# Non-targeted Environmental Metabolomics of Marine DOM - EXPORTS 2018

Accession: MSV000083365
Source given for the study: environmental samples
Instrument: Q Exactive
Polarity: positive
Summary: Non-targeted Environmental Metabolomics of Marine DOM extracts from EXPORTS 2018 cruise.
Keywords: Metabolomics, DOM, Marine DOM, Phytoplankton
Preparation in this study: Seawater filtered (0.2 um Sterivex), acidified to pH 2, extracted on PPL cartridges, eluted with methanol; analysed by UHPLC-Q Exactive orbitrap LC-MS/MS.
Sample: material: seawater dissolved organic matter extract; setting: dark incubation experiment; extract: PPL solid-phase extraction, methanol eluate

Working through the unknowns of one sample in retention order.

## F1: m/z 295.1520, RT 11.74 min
237.110 100 "C11H18NaO4+",
295.152 93 "precursor",
90.977 54,
179.068 44 "C8H12NaO3+",
195.099 43 "C9H16NaO3+",
123.042 32 "C5H8NaO2+",
158.964 25,
137.057 6 "C6H10NaO2+",
226.952 5,
181.084 4 "C8H14NaO3+",
221.115 4,
123.080 4,
207.099 3,
177.089 3
What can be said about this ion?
Tentative composition C14H24NaO5+.

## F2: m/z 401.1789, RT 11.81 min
123.042 100 "C5H8NaO2+",
137.058 53 "C6H10NaO2+",
197.079 40 "C8H14NaO4+",
312.298 32,
271.116 24 "C11H20NaO6+",
211.095 21 "C9H16NaO4+",
179.068 17 "C8H12NaO3+",
253.106 12 "C11H18NaO5+",
121.063 11 "C6H10NaO+",
181.084 11 "C8H14NaO3+",
237.110 11 "C11H18NaO4+",
327.142 11 "C14H24NaO7+",
195.099 10 "C9H16NaO3+",
193.084 9 "C9H14NaO3+",
165.053 8 "C7H10NaO3+",
253.142 7 "C12H22NaO4+",
125.021 7 "C4H6NaO3+",
97.065 7 "C6H9O+",
311.296 6,
123.080 6,
213.110 5 "C9H18NaO4+",
99.044 5 "C5H7O2+",
139.074 5 "C6H12NaO2+",
101.060 4 "C5H9O2+",
95.085 4 "C7H11+",
181.048 4 "C7H10NaO4+",
151.074 4 "C7H12NaO2+",
267.120 4
What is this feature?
C17H30NaO9+; most likely C17H30O9 as [M+Na]+. No structure assigned.

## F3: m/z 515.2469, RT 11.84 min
123.042 100 "C5H8NaO2+",
137.057 46 "C6H10NaO2+",
237.110 38 "C11H18NaO4+",
181.084 27 "C8H14NaO3+",
197.078 23 "C8H14NaO4+",
195.100 20 "C9H16NaO3+",
179.069 19 "C8H12NaO3+",
311.148 18,
251.126 16 "C12H20NaO4+",
253.105 15 "C11H18NaO5+",
193.084 15 "C9H14NaO3+",
385.183 11 "C17H30NaO8+",
177.089 11 "C9H14NaO2+",
293.136 10 "C14H22NaO5+",
267.120 9 "C12H20NaO5+",
211.094 9 "C9H16NaO4+",
235.131 8 "C12H20NaO3+",
223.094 8 "C10H16NaO4+",
121.062 8 "C6H10NaO+",
165.052 8 "C7H10NaO3+",
175.035 8,
325.163 7 "C15H26NaO6+",
309.166 7,
97.065 7 "C6H9O+",
367.174 6 "C17H28NaO7+",
123.081 6,
209.079 6 "C9H14NaO4+",
255.120 6 "C11H20NaO5+"
Which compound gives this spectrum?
C23H40NaO11+; most likely C23H40O11 as [M+Na]+. No structure assigned.

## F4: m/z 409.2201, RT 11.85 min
409.220 100 "precursor",
237.110 94 "C11H18NaO4+",
179.068 49 "C8H12NaO3+",
123.042 38 "C5H8NaO2+",
351.179 32 "C17H28NaO6+",
195.100 18 "C9H16NaO3+",
223.094 15 "C10H16NaO4+",
177.089 15 "C9H14NaO2+",
179.104 14 "C9H16NaO2+",
193.083 14 "C9H14NaO3+",
291.157 13 "C15H24NaO4+",
221.114 12 "C11H18NaO3+",
181.084 12 "C8H14NaO3+",
137.057 11 "C6H10NaO2+",
295.152 10 "C14H24NaO5+",
349.200 10 "C18H30NaO5+",
293.138 9,
209.079 9 "C9H14NaO4+",
279.157 9 "C14H24NaO4+",
251.126 7 "C12H20NaO4+",
277.141 7 "C14H22NaO4+",
123.081 7,
205.045 7,
235.131 6 "C12H20NaO3+",
163.073 6 "C8H12NaO2+",
335.183 5 "C17H28NaO5+",
307.152 5 "C15H24NaO5+",
97.065 4 "C6H9O+"
What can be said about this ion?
C20H34NaO7+; most likely C20H34O7 as [M+Na]+. No structure assigned.

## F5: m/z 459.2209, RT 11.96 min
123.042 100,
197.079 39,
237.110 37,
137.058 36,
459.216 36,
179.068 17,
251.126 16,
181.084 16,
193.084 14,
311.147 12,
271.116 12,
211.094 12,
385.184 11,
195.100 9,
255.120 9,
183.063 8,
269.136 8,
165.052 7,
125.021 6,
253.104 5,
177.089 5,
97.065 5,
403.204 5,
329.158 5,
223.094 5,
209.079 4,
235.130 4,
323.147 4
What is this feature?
Reads as magnesium adduct ion (MgC16H38N3O8Cl+).

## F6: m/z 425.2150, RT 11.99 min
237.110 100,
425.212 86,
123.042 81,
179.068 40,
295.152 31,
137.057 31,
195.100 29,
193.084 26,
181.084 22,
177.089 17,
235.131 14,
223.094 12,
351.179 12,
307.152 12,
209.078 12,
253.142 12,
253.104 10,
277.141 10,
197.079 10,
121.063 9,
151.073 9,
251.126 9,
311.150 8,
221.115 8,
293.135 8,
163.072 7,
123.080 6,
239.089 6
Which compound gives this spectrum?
Ranked ion formulas (unconfirmed): C20H34NaO8+, score 0.27.

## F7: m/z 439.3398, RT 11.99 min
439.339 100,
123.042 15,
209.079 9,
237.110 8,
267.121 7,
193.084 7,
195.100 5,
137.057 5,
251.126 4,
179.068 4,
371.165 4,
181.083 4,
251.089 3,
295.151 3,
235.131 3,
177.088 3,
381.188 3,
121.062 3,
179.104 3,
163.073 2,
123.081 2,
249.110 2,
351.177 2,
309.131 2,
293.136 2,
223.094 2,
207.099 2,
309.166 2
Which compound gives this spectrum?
Unassigned.

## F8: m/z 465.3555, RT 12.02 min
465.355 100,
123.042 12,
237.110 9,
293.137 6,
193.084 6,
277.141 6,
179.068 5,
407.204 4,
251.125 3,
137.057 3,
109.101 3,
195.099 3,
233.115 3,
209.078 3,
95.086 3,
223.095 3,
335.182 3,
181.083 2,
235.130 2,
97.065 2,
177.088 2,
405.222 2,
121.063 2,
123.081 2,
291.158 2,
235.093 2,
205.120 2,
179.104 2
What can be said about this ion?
Fragments with one fitting formula: 109.101 C8H13+, 97.065 C6H9O+, 95.086 C7H11+.

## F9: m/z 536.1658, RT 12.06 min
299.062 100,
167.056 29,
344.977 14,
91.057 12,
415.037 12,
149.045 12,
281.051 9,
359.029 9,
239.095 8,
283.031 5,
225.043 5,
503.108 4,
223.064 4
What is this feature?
Likely siloxane background ion.

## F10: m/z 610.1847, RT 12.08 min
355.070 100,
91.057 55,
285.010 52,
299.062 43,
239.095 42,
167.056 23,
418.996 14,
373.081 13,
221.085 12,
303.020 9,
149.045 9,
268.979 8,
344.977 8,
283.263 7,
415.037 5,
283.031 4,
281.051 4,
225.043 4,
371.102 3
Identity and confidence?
Likely siloxane background ion.

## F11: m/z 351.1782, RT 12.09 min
351.178 100 "precursor",
293.136 81 "C14H22NaO5+",
235.094 23 "C11H16NaO4+",
123.042 18 "C5H8NaO2+",
179.068 10 "C8H12NaO3+",
237.110 9 "C11H18NaO4+",
193.084 7 "C9H14NaO3+",
233.116 7 "C12H18NaO3+",
291.157 5 "C15H24NaO4+",
251.125 4 "C12H20NaO4+",
291.121 3 "C14H20NaO5+",
277.142 3
Annotation?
C17H28NaO6+; most likely C17H28O6 as [M+Na]+. No structure assigned.

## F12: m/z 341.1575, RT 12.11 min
341.157 100 "precursor",
123.042 37 "C5H8NaO2+",
209.079 31 "C9H14NaO4+",
137.057 24 "C6H10NaO2+",
237.110 20 "C11H18NaO4+",
193.084 18 "C9H14NaO3+",
211.095 15 "C9H16NaO4+",
267.121 14 "C12H20NaO5+",
183.063 13 "C7H12NaO4+",
179.068 11 "C8H12NaO3+",
181.084 9 "C8H14NaO3+",
197.079 9 "C8H14NaO4+",
205.045 8,
97.065 7 "C6H9O+",
147.003 6,
253.141 6 "C12H22NaO4+",
123.081 5,
121.063 5 "C6H10NaO+",
253.104 5,
235.131 5 "C12H20NaO3+",
163.073 4 "C8H12NaO2+",
125.021 4 "C4H6NaO3+",
283.114 4,
207.100 4 "C10H16NaO3+",
177.089 4 "C9H14NaO2+",
99.044 3 "C5H7O2+",
109.101 3 "C8H13+",
95.086 3 "C7H11+"
What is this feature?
C15H26NaO7+; most likely C15H26O7 as [M+Na]+. No structure assigned.

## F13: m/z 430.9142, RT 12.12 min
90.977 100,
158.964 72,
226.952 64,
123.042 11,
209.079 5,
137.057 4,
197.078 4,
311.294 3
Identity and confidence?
Reads as salt cluster ion (C6H6O12Na7+).

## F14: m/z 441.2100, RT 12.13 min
123.042 100 "C5H8NaO2+",
237.110 49 "C11H18NaO4+",
137.057 35 "C6H10NaO2+",
251.126 33 "C12H20NaO4+",
193.084 23 "C9H14NaO3+",
311.147 23 "C14H24NaO6+",
179.068 21 "C8H12NaO3+",
197.078 18 "C8H14NaO4+",
181.084 17 "C8H14NaO3+",
121.062 15 "C6H10NaO+",
253.105 14 "C11H18NaO5+",
235.131 11 "C12H20NaO3+",
195.100 10 "C9H16NaO3+",
177.089 9 "C9H14NaO2+",
209.079 9 "C9H14NaO4+",
367.172 8,
293.138 8,
223.095 7 "C10H16NaO4+",
211.094 7 "C9H16NaO4+",
165.053 7 "C7H10NaO3+",
123.081 7,
253.141 6 "C12H22NaO4+",
279.121 6 "C13H20NaO5+",
267.121 6 "C12H20NaO5+",
163.073 5 "C8H12NaO2+",
125.021 5 "C4H6NaO3+",
221.116 5 "C11H18NaO3+",
269.136 5 "C12H22NaO5+"
Identity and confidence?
C20H34NaO9+; most likely C20H34O9 as [M+Na]+. No structure assigned.

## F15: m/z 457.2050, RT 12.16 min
123.042 100 "C5H8NaO2+",
137.057 65 "C6H10NaO2+",
197.079 28 "C8H14NaO4+",
121.063 23 "C6H10NaO+",
237.111 18 "C11H18NaO4+",
179.068 16 "C8H12NaO3+",
193.084 15 "C9H14NaO3+",
181.084 15 "C8H14NaO3+",
195.099 14 "C9H16NaO3+",
253.105 14 "C11H18NaO5+",
327.143 13 "C14H24NaO7+",
267.121 12 "C12H20NaO5+",
165.053 12 "C7H10NaO3+",
211.094 11 "C9H16NaO4+",
295.153 10 "C14H24NaO5+",
125.021 10 "C4H6NaO3+",
209.079 8 "C9H14NaO4+",
269.137 7 "C12H22NaO5+",
235.131 7 "C12H20NaO3+",
251.126 7 "C12H20NaO4+",
164.081 6,
113.060 6 "C6H9O2+",
163.073 6 "C8H12NaO2+",
253.142 6 "C12H22NaO4+",
97.065 5 "C6H9O+",
139.074 5 "C6H12NaO2+",
311.148 4 "C16H23O6+",
223.094 4 "C10H16NaO4+"
What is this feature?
C20H34NaO10+; most likely C20H34O10 as [M+Na]+. No structure assigned.

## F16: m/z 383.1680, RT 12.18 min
123.042 100 "C5H8NaO2+",
137.057 62 "C6H10NaO2+",
237.110 35 "C11H18NaO4+",
121.062 33 "C6H10NaO+",
253.105 31 "C11H18NaO5+",
383.166 28 "precursor",
179.068 27 "C8H12NaO3+",
195.099 24 "C9H16NaO3+",
295.152 21 "C14H24NaO5+",
181.084 18 "C8H14NaO3+",
209.079 15 "C9H14NaO4+",
193.084 14 "C9H14NaO3+",
211.095 12 "C9H16NaO4+",
125.021 11 "C4H6NaO3+",
135.078 10 "C7H12NaO+",
235.130 10 "C12H20NaO3+",
223.095 10 "C10H16NaO4+",
177.089 9 "C9H14NaO2+",
309.130 9,
151.073 8 "C7H12NaO2+",
197.078 8 "C8H14NaO4+",
325.161 8,
163.073 8 "C8H12NaO2+",
164.081 8,
153.052 6 "C6H10NaO3+",
253.142 6 "C12H22NaO4+",
179.104 6 "C9H16NaO2+",
165.052 6 "C7H10NaO3+"
Best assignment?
C17H28NaO8+; most likely C17H28O8 as [M+Na]+. No structure assigned.

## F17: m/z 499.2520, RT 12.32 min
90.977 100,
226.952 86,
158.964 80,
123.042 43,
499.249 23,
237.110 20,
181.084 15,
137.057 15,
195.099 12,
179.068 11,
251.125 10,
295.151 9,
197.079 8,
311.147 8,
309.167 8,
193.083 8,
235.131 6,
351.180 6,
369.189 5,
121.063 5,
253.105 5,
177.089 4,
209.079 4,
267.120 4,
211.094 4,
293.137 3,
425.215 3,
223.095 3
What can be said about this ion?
Tentative composition C23H40NaO10+. Some main peaks are unassigned, so the spectrum may be mixed.

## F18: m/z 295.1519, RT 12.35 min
237.110 100 "C11H18NaO4+",
90.977 99,
295.152 94 "precursor",
179.068 44 "C8H12NaO3+",
195.099 44 "C9H16NaO3+",
158.964 43,
123.042 36 "C5H8NaO2+",
226.952 8,
137.057 7 "C6H10NaO2+",
181.084 5 "C8H14NaO3+",
207.099 4,
221.115 4,
235.131 4,
177.089 3
What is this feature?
Tentative composition C14H24NaO5+.

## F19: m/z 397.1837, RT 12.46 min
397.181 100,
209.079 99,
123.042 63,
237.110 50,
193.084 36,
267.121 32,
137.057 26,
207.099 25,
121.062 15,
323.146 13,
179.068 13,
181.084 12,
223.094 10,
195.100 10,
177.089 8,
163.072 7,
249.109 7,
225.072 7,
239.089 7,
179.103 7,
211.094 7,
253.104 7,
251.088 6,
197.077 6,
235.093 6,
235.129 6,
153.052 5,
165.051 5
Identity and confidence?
Ranked ion formulas (unconfirmed): C18H30NaO8+, score 0.34.
